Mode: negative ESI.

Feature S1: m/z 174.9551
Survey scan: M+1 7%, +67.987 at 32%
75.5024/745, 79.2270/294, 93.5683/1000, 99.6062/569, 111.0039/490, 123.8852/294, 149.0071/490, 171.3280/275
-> Reads as inorganic or metal-containing ion. A better scan would help confirm this. Retention time: 3 s. Energy setting: 15.

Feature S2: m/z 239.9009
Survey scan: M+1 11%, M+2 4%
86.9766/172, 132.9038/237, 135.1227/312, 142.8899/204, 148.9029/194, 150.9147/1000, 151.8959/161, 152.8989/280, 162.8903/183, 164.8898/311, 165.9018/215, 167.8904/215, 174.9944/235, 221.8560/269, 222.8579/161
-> Reads as inorganic or metal-containing ion. A better scan would help confirm this. Retention time: 4 s. Energy setting: 15.

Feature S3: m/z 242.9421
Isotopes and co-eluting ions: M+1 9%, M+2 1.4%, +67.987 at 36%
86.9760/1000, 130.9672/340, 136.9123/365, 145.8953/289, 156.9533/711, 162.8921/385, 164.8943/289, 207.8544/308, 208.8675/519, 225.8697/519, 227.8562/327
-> Reads as inorganic or metal-containing ion. A better scan would help confirm this. Retention time: 5 s. Energy setting: 15.

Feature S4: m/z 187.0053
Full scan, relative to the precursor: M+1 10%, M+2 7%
107.0515/1000 = C7H7O- (loss of SO3), 109.0480/582
-> Likely formula C7H8O4S ([M-H]-, ion C7H7O4S-). A better scan would help confirm this. Retention time: 7 s. Energy setting: 15.
Structure candidates for C7H8O4S [M-H]-, most likely first: p-Cresol sulfate, Cc1ccc(OS(=O)(=O)O)cc1 11% | o-cresol sulfate, Cc1ccccc1OS(=O)(=O)O 6% | not listed 83%

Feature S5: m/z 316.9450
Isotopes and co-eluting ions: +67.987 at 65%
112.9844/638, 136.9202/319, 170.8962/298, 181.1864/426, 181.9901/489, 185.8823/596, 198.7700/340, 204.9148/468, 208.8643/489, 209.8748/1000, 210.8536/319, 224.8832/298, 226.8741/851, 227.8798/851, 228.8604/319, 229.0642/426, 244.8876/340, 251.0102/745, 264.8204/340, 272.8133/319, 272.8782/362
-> Reads as inorganic or metal-containing ion. A better scan would help confirm this. Retention time: 8 s. Energy setting: 15.

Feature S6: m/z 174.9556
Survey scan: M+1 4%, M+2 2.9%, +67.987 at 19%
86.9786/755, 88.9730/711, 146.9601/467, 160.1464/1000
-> Reads as inorganic or metal-containing ion. A better scan would help confirm this. Retention time: 10 s. Energy setting: 15.

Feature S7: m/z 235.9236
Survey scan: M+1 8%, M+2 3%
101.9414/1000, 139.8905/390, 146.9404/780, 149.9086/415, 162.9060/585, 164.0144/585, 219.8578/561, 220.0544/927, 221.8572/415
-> Reads as inorganic or metal-containing ion. A better scan would help confirm this. Retention time: 17 s. Energy setting: 15.

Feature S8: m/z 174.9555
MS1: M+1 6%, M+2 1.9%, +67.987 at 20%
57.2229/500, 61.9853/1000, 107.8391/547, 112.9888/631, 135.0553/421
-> Reads as inorganic or metal-containing ion. A better scan would help confirm this. Retention time: 18 s. Energy setting: 15.

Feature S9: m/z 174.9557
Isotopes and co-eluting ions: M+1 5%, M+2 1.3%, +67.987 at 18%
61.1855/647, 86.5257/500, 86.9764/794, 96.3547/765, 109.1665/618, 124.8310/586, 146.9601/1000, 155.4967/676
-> Reads as inorganic or metal-containing ion. A better scan would help confirm this. Retention time: 26 s. Energy setting: 15.

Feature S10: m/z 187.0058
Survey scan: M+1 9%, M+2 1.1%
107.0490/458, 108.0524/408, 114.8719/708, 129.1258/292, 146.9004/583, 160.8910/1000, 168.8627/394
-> Ion formula probably C7H7O4S-. A better scan would help confirm this. Much of the strong signal is not assigned to this ion. Retention time: 31 s. Energy setting: 15.

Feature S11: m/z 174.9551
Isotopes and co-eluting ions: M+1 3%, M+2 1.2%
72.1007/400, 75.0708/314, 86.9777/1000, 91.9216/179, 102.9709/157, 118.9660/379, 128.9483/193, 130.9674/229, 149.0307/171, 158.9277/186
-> Reads as inorganic or metal-containing ion. A better scan would help confirm this. Retention time: 35 s. Energy setting: 15.

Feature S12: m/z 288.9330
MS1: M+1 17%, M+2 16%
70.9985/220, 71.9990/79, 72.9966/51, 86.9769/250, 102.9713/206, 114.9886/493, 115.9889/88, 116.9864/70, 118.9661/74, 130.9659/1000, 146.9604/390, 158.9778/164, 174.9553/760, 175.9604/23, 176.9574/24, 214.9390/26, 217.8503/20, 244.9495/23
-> Reads as inorganic or metal-containing ion. Retention time: 35 s. Energy setting: 15.

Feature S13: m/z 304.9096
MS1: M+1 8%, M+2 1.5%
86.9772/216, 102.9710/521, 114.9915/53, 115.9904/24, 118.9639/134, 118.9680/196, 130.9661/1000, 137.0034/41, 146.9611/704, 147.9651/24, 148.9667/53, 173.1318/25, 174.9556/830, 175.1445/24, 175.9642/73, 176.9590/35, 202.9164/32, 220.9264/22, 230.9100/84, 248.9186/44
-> Reads as inorganic or metal-containing ion. Retention time: 37 s. Energy setting: 15.

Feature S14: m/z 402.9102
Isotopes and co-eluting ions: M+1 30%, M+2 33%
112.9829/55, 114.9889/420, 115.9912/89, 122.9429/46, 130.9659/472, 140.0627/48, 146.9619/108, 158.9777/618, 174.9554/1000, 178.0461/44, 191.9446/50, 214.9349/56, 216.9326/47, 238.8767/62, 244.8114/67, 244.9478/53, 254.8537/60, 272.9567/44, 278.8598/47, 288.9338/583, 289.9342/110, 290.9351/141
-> Reads as inorganic or metal-containing ion. Retention time: 38 s. Energy setting: 15.

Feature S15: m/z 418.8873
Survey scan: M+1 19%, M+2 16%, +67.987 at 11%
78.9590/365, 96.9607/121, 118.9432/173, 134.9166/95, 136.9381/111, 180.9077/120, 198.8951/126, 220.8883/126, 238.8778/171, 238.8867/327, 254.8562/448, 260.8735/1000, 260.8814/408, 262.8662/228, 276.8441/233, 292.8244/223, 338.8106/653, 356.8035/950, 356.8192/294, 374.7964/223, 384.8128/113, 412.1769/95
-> Reads as inorganic or metal-containing ion. Retention time: 40 s. Energy setting: 15.

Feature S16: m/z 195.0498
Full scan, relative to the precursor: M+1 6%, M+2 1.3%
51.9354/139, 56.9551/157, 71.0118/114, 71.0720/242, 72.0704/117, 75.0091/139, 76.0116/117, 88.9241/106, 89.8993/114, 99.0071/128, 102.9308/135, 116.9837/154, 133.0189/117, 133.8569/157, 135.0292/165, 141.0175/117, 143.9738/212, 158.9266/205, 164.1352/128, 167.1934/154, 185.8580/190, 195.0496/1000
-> Ion formula C6H11O7-; adduct and structure open. A better scan would help confirm this. Much of the strong signal is not assigned to this ion. Retention time: 43 s. Energy setting: 15.

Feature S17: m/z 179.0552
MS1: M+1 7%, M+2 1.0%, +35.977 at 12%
59.0149/96 = C2H3O2-, 71.0119/71, 75.0076/530 = C2H3O3-, 76.8764/71, 81.0351/80 = C5H5O- (loss of CH6O5), 83.0123/110, 83.0162/216, 85.0287/181 = C4H5O2- (loss of C2H6O4), 96.9564/168, 101.0244/71 = C4H5O3- (loss of C2H6O3), 113.0237/83 = C5H5O3- (loss of CH6O3), 131.0339/483 = C5H7O4- (loss of CH4O2), 142.1516/74, 143.0376/76, 151.8848/126, 161.0477/210, 179.0557/1000 = C6H11O6- (precursor)
-> Likely formula C6H12O6 ([M-H]-, ion C6H11O6-). Retention time: 45 s. Energy setting: 15.
Structure candidates for C6H12O6 [M-H]-, most likely first: 2,3,4,5-tetrahydroxyhexanoic acid, CC(O)C(O)C(O)C(O)C(=O)O 21% | 2,3,5-trihydroxy-3-(hydroxymethyl)pentanoic acid, O=C(O)C(O)C(O)(CO)CCO 4% | 2-deoxy-gluconic acid, O=C(O)CC(O)C(O)C(O)CO 3% | not listed 72%

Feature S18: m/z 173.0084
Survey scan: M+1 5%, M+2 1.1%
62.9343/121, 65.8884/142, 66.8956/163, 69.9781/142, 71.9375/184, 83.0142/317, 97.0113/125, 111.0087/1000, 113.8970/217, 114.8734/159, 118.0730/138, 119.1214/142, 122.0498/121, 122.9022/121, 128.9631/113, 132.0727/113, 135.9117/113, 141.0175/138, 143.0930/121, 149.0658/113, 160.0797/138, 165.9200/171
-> Ion formula probably C6H5O6-. Much of the strong signal is not assigned to this ion. Retention time: 47 s. Energy setting: 15.

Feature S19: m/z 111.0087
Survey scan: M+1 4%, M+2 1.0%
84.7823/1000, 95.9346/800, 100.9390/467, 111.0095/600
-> Ion formula probably C5H3O3-. A better scan would help confirm this. Much of the strong signal is not assigned to this ion. Retention time: 47 s. Energy setting: 15.

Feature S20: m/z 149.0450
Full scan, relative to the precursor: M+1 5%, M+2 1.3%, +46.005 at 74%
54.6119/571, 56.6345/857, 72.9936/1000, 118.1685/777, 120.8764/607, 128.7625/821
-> Ion formula probably C5H9O5-. A better scan would help confirm this. Much of the strong signal is not assigned to this ion. Retention time: 48 s. Energy setting: 15.

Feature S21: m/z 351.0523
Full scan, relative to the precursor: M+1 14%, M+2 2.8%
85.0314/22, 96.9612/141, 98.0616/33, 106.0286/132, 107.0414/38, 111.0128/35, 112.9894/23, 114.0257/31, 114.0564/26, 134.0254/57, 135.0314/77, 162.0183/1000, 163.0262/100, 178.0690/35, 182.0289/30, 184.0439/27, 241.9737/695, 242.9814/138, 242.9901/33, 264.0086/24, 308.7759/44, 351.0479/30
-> No confident formula. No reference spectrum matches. Retention time: 50 s. Energy setting: 15.

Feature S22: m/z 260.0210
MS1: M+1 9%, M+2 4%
79.9580/169, 93.0348/134 = C6H5O-, 96.9586/147, 101.0719/96, 119.0494/1000 = C8H7O-, 121.0296/179 = C7H5O2-, 124.0072/872 = C2H6NO3S-, 125.0403/104, 135.0448/211 = C8H7O2-, 150.0308/896, 163.0390/244 = C9H7O3- (loss of H3NO3S), 165.0197/177 = C8H5O4- (loss of CH5NO2S), 165.0550/174 = C9H9O3- (loss of HNO3S), 180.0627/644, 180.0679/630 = C9H10NO3- (loss of SO3), 198.8943/91, 199.0075/99 = C8H7O4S- (loss of CH3NO2), 199.8977/107, 214.9996/278, 220.0630/228, 246.0432/136, 260.0182/205
-> [M-H]- of C9H11NO6S; best candidate, uncertain: tyrosine O-sulfate, NC(Cc1ccc(OS(=O)(=O)O)cc1)C(=O)O. A better scan would help confirm this. Retention time: 53 s. Energy setting: 15.
Structure candidates for C9H11NO6S [M-H]-, most likely first: tyrosine O-sulfate, NC(Cc1ccc(OS(=O)(=O)O)cc1)C(=O)O 70% | not listed 30%

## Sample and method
Mass spectrometer: Waters SYNAPT G2-S
